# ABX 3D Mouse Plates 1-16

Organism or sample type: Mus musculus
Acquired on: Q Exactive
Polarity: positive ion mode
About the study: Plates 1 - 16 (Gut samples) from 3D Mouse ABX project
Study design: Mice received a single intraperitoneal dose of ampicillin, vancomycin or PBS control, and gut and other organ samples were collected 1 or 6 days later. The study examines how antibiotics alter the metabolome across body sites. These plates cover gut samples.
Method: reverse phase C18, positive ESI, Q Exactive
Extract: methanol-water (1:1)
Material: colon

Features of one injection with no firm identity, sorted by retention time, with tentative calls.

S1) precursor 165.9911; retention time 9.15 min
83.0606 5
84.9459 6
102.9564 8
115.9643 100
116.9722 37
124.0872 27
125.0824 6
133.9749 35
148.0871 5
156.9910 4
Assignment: Likely inorganic or metal-containing ion.

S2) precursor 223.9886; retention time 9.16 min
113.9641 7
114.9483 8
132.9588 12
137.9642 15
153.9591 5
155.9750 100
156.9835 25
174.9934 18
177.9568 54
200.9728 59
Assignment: Likely inorganic or metal-containing ion.

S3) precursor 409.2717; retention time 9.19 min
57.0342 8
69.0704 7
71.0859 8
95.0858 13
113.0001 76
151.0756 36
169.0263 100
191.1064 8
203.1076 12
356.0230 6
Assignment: C20H42O6P+; most likely C20H41O6P as [M+H]+. No structure assigned. A better scan would help confirm this.
Chance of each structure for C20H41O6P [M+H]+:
  CCCCCCCCCCCCCCCC1OCC(COP(=O)(O)OC)O1 (in silico), p=15%
  something else, p=85%
Peak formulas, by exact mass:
  57.0342 = C3H5O+
  69.0704 = C5H9+
  71.0859 = C5H11+
  95.0858 = C7H11+
  113.0001 = CH6O4P+
  151.0756 = C9H11O2+
  169.0263 = C4H10O5P+
  191.1064 = C12H15O2+
  203.1076 = C13H15O2+
